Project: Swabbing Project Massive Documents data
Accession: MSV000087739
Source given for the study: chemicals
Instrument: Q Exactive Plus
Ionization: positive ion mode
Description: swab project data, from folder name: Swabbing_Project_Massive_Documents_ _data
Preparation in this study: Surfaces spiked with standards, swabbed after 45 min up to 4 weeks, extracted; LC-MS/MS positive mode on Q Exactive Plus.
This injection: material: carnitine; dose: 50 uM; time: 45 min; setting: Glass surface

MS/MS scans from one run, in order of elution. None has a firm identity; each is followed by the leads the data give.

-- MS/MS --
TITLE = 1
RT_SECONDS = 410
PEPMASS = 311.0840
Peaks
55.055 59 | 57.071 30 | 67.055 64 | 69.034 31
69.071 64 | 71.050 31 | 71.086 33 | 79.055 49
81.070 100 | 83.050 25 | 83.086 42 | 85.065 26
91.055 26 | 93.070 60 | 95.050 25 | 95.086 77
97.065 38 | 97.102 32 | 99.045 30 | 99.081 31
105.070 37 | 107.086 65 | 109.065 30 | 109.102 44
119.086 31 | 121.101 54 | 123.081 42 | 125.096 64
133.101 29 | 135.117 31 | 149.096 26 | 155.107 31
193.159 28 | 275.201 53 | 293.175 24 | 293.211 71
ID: Small ions: 119.086 C9H11+, 109.102 C8H13+, 107.086 C8H11+, 105.070 C8H9+, 99.045 C5H7O2+, 97.102 C7H13+, 95.086 C7H11+, 93.070 C7H9+, 91.055 C7H7+, 83.086 C6H11+, 81.070 C6H9+, 79.055 C6H7+, 71.086 C5H11+, 71.050 C4H7O+, 69.071 C5H9+, 69.034 C4H5O+, 67.055 C5H7+, 57.071 C4H9+, 55.055 C4H7+.

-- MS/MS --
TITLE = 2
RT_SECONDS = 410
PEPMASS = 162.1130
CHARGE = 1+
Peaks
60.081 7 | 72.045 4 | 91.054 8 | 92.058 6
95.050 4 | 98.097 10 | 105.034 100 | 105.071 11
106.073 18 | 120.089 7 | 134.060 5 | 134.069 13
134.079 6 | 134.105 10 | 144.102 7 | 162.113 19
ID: The ion is C7H16NO3+. A better scan would help confirm this. Much of the strong signal is not assigned to this ion.

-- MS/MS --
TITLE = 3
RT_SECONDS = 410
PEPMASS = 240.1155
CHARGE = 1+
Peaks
53.040 9 "C4H5+" | 53.974 5 | 55.055 9 "C4H7+" | 57.071 15 "C4H9+"
58.066 6 "C3H8N+" | 59.050 55 "C3H7O+" | 60.053 18 | 67.055 12 "C5H7+"
69.071 7 "C5H9+" | 71.050 6 "C4H7O+" | 79.055 6 "C6H7+" | 81.071 19 "C6H9+"
83.086 6 "C6H11+" | 91.055 11 "C7H7+" | 94.074 8 | 95.050 17 "C6H7O+"
95.086 14 "C7H11+" | 96.089 8 | 99.045 9 | 105.034 100 "C7H5O+"
106.037 83 | 106.044 11 | 109.065 8 "C7H9O+" | 109.101 7 "C8H13+"
110.105 8 | 125.024 6 | 134.150 6 | 141.055 8
163.075 33 | 164.079 71 | 193.193 7 | 208.060 9
212.088 7 | 222.150 8
ID: C13H19ClNO+; most likely C13H18ClNO as [M+H]+. No structure assigned. A better scan would help confirm this.

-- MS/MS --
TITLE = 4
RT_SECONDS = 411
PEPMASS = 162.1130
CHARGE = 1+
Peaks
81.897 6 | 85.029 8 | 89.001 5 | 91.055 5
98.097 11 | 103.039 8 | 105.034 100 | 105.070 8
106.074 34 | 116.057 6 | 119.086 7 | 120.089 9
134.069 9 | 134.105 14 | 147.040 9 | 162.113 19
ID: The ion is C7H16NO3+. A better scan would help confirm this. Much of the strong signal is not assigned to this ion.

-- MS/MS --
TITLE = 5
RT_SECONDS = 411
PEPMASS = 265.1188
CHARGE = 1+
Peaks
55.055 41 "C4H7+" | 57.071 28 "C4H9+" | 67.055 71 "C5H7+" | 69.071 43 "C5H9+"
71.050 31 "C4H7O+" | 71.086 34 "C5H11+" | 79.055 41 "C6H7+" | 81.070 91 "C6H9+"
83.050 27 "C5H7O+" | 85.065 34 "C5H9O+" | 91.055 38 "C7H7+" | 93.070 100 "C7H9+"
95.049 49 "C6H7O+" | 95.086 88 "C7H11+" | 97.065 25 "C6H9O+" | 99.045 66 "C5H7O2+"
105.070 44 "C8H9+" | 107.086 50 "C8H11+" | 109.065 44 "C7H9O+" | 109.102 31 "C8H13+"
119.086 42 "C9H11+" | 121.065 27 "C8H9O+" | 121.101 66 "C9H13+" | 123.081 28 "C8H11O+"
135.080 40 "C9H11O+" | 135.117 38 "C10H15+" | 137.096 25 "C9H13O+" | 145.101 35 "C11H13+"
147.081 28 "C10H11O+" | 151.112 65 "C10H15O+" | 159.117 32 "C12H15+" | 161.096 29 "C11H13O+"
205.122 37 | 207.102 27 "C12H15O3+ loss of CH2N2O" | 247.133 51 | 247.170 37
ID: The ion is C13H17N2O4+. A better scan would help confirm this.

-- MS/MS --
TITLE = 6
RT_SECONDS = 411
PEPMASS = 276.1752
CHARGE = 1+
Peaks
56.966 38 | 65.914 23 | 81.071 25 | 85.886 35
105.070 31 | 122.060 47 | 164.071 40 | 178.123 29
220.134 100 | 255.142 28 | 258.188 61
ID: Tentative composition C20H22N+. A better scan would help confirm this.

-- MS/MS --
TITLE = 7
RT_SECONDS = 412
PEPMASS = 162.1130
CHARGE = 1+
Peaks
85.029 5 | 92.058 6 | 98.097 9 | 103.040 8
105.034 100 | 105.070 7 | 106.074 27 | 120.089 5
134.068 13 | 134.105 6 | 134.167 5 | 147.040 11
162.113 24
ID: The ion is C7H16NO3+. A better scan would help confirm this. Much of the strong signal is not assigned to this ion.

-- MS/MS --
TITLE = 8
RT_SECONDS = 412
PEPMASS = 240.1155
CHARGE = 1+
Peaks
55.055 9 "C4H7+" | 56.966 9 | 57.071 13 "C4H9+" | 59.050 56 "C3H7O+"
60.053 14 | 67.055 11 "C5H7+" | 69.071 10 "C5H9+" | 71.050 7 "C4H7O+"
79.055 6 "C6H7+" | 81.070 16 "C6H9+" | 82.074 9 | 83.086 8 "C6H11+"
91.055 8 "C7H7+" | 93.070 7 "C7H9+" | 95.050 17 "C6H7O+" | 95.086 7 "C7H11+"
96.053 9 | 96.089 11 | 100.040 6 | 105.034 100 "C7H5O+"
106.037 80 | 109.065 6 "C7H9O+" | 111.081 7 "C7H11O+" | 141.055 7
154.094 10 | 155.070 8 | 163.075 28 | 164.079 75
208.061 10 | 222.151 8
ID: C13H19ClNO+; most likely C13H18ClNO as [M+H]+. No structure assigned. A better scan would help confirm this.
